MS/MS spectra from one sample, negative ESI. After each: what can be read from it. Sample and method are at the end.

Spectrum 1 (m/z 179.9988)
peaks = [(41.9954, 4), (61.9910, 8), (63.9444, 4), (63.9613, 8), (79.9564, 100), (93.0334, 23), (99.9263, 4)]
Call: Likely inorganic or metal-containing ion. Estimated probability 0.80. The spectrum may be mixed. tR 0.4 min.

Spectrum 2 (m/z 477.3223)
peaks = [(146.9634, 33), (178.9912, 11), (179.0382, 11), (221.0822, 100, "C12H13O4-"), (235.0972, 87, "C13H15O4-"), (249.1213, 11), (335.1871, 11, "C19H27O5-"), (463.2968, 11)]
Call: Ion formula probably C28H45O6-. A better scan would help confirm this. Estimated probability 0.72. tR 0.3 min.

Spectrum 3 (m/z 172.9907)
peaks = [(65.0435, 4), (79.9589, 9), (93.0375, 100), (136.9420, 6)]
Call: Ion formula C6H5O4S-; adduct and structure open. A better scan would help confirm this. Some main peaks are unassigned, so the spectrum may be mixed. tR 0.4 min.

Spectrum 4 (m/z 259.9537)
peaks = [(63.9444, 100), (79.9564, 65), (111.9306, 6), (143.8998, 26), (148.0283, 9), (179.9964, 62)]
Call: Likely inorganic or metal-containing ion. Estimated probability 0.80. tR 0.4 min.

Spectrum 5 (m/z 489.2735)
peaks = [(283.1088, 100, "C14H20O4P-"), (284.1098, 2), (489.2681, 3)]
Call: C28H42O5P-; most likely C28H43O5P as [M-H]-. No structure assigned. Estimated probability 0.78. tR 0.4 min.

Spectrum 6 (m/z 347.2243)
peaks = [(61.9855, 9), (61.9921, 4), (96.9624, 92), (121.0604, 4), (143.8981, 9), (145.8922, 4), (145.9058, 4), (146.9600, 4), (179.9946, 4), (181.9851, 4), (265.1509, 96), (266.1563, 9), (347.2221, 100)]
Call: Ion formula probably C21H31O4-. Another ion of the same compound would help confirm this. Some main peaks are unassigned, so the spectrum may be mixed. tR 0.4 min.

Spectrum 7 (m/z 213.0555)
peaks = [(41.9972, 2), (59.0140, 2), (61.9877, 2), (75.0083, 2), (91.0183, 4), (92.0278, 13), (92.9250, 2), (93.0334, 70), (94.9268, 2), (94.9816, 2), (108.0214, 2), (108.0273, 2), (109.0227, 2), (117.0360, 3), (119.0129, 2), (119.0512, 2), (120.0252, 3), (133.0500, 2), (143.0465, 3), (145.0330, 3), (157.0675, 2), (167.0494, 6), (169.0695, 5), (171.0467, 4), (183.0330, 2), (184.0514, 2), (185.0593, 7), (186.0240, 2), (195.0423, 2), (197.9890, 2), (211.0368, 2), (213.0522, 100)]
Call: Precursor loses CO to 185.0593. Formula candidates: C13H9O3- (score 0.92, explains 50%). Under C13H9O3-: main product ions: 185.0593 C12H9O2-, 167.0494 C12H7O-, 93.0334 C6H5O-. tR 0.3 min.

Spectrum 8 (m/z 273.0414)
peaks = [(59.0108, 13), (63.9456, 13), (79.9576, 40), (80.9647, 13, "HO3S-"), (137.0209, 13), (165.0938, 27), (179.9983, 27), (181.9889, 27), (187.9588, 13), (188.9851, 13, "C6H5O5S-"), (193.0790, 13), (215.9746, 13), (245.0485, 54, "C10H13O5S-"), (273.0454, 100, "precursor")]
Call: C11H13O6S-; most likely C11H14O6S as [M-H]-. No structure assigned. A better scan would help confirm this. Estimated probability 0.80. tR 0.4 min.

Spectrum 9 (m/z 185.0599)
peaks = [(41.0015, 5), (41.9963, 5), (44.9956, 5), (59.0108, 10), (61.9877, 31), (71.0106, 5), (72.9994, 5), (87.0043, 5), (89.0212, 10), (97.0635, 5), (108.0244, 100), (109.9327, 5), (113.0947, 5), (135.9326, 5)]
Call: Ion formula probably C12H9O2-. May be an in-source fragment. Some main peaks are unassigned, so the spectrum may be mixed. tR 0.1 min.

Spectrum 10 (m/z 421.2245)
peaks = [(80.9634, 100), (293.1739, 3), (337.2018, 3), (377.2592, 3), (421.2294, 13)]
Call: Ion formula probably C20H37O7S-. A better scan would help confirm this. Some main peaks are unassigned, so the spectrum may be mixed. tR 0.4 min.

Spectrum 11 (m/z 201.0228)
peaks = [(57.9769, 3), (59.0097, 9), (61.9888, 3), (79.9564, 12), (105.0368, 9), (106.0430, 12), (107.0510, 100, "C7H7O-"), (115.0230, 9, "C5H7OS-"), (119.0129, 3), (121.0619, 26), (129.0352, 6), (187.0468, 6), (201.0256, 3)]
Call: C8H9O4S-; most likely C8H10O4S as [M-H]-. No structure assigned. A better scan would help confirm this. Estimated probability 0.82. tR 0.4 min.
Candidates for C8H10O4S [M-H]-, with the chance of each: 4-ethylphenyl hydrogen sulfate, CCc1ccc(OS(=O)(=O)O)cc1: 0.16; 3-ethylphenyl sulfate, CCc1cccc(OS(=O)(=O)O)c1: 0.04; 2,5-dimethylphenyl hydrogen sulfate, Cc1ccc(C)c(OS(=O)(=O)O)c1: 0.03; not listed: 0.77

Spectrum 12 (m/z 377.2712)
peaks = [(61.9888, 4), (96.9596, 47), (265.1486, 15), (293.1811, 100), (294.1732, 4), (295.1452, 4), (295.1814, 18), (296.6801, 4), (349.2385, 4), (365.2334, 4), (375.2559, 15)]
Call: Formula candidates: C20H41O4S- (score 0.53, explains 66%). If right, neutral C20H42O4S, [M-H]-. Under C20H41O4S-: assigned ions: 293.1811 C14H29O4S-, 265.1486 C12H25O4S-, 96.9596 HO4S-. tR 0.4 min.

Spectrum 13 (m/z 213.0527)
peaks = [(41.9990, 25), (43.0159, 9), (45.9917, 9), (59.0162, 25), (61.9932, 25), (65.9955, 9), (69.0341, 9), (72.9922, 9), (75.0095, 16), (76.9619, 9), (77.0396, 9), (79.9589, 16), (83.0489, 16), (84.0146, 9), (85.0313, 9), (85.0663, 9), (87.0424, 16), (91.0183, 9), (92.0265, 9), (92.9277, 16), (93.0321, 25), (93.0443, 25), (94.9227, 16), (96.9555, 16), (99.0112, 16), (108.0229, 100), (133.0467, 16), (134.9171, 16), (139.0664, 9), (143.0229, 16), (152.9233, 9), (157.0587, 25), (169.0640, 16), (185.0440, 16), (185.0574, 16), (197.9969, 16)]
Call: Small ions: 77.0396 C6H5-, 75.0095 C2H3O3-, 72.9922 C2HO3-. The spectrum may be mixed. tR 0.1 min.

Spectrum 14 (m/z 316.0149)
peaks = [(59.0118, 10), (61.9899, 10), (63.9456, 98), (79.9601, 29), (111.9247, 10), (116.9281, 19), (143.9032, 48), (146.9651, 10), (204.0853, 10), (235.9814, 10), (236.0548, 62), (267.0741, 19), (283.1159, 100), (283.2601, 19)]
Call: Likely inorganic or metal-containing ion. A better scan would help confirm this. Estimated probability 0.76. tR 0.4 min.

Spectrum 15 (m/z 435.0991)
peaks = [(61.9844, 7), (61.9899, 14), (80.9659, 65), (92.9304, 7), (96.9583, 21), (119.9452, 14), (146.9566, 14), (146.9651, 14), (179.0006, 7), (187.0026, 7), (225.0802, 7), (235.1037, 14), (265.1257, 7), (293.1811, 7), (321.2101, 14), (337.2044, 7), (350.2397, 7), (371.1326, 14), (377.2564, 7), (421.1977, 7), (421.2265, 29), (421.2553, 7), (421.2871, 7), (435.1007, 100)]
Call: Ion formula probably C23H19N2O5S-. A better scan would help confirm this. tR 0.4 min.

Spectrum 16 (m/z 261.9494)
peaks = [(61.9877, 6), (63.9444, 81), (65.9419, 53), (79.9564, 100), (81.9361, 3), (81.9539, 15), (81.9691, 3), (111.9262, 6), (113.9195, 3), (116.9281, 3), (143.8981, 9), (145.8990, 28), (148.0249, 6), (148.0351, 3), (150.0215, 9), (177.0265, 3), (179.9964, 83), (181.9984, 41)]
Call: Likely inorganic or metal-containing ion. Estimated probability 0.80. tR 0.4 min.

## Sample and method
Organism or sample type: Homo sapiens
Mass spectrometer: ABI Sciex 6600 TripleTOF
Sample: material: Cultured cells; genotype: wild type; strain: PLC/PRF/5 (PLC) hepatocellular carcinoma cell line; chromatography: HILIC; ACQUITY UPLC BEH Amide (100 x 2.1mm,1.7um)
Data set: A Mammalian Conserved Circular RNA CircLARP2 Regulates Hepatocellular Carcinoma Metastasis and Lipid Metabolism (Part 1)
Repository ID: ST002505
